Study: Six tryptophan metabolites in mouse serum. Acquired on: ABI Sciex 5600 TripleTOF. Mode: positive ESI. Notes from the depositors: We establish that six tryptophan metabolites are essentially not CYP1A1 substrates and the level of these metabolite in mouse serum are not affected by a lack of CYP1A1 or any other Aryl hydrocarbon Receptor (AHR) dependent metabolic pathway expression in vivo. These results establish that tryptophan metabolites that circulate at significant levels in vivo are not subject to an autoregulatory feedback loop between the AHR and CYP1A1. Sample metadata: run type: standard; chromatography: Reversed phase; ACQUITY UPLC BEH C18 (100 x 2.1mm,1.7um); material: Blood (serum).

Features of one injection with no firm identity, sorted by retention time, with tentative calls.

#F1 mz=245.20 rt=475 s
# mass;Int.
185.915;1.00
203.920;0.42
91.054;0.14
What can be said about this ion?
Reads as inorganic or metal-containing ion. This scan alone may not settle the call.

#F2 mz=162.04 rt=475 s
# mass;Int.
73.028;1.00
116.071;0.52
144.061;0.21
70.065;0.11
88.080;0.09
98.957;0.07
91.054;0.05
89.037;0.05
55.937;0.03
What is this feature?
No annotation.

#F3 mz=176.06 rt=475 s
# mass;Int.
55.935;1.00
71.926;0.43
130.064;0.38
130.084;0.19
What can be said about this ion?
Reads as inorganic or metal-containing ion. This scan alone may not settle the call.

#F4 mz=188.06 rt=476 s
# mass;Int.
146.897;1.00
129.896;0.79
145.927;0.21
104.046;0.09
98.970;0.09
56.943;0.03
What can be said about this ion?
Reads as inorganic or metal-containing ion.

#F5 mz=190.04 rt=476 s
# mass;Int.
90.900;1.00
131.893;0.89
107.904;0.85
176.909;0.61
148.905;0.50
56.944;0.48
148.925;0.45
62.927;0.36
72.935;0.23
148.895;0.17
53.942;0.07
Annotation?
Reads as inorganic or metal-containing ion. This scan alone may not settle the call.

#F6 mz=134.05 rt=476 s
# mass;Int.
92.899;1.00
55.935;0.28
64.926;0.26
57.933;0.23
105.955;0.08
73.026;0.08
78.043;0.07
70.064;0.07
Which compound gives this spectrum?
Reads as inorganic or metal-containing ion.

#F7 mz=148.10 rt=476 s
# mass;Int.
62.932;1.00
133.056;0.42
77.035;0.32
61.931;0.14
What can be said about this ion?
Reads as inorganic or metal-containing ion. This scan alone may not settle the call.

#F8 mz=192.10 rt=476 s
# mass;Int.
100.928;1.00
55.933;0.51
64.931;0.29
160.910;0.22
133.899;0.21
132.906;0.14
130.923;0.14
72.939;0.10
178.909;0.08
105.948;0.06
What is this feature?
Reads as inorganic or metal-containing ion. This scan alone may not settle the call.

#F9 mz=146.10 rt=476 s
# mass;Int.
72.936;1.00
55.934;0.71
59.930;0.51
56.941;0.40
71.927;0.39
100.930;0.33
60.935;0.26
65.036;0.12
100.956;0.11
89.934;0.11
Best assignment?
Reads as inorganic or metal-containing ion.

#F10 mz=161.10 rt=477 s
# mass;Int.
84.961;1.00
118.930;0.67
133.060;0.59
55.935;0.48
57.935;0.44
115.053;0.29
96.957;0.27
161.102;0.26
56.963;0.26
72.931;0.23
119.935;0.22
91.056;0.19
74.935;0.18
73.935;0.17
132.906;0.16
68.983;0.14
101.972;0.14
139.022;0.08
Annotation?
Reads as inorganic or metal-containing ion. This scan alone may not settle the call.

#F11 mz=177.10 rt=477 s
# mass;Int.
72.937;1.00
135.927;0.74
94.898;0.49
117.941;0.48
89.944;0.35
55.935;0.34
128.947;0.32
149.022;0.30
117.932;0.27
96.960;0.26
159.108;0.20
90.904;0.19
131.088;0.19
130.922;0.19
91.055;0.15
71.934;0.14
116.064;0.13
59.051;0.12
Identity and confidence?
Reads as inorganic or metal-containing ion. This scan alone may not settle the call.

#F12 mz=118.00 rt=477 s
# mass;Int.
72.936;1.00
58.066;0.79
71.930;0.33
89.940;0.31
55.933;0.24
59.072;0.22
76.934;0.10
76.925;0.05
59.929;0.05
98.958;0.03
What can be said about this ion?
Reads as inorganic or metal-containing ion.

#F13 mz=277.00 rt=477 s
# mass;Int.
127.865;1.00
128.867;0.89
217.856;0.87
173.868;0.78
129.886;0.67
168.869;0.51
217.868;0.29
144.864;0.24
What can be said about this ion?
Reads as inorganic or metal-containing ion. This scan alone may not settle the call.

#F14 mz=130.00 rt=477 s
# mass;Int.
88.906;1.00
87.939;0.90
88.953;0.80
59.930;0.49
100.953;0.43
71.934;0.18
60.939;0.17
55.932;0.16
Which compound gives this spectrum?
Reads as inorganic or metal-containing ion.

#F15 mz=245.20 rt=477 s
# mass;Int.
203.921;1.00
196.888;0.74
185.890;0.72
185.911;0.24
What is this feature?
Reads as inorganic or metal-containing ion. This scan alone may not settle the call.
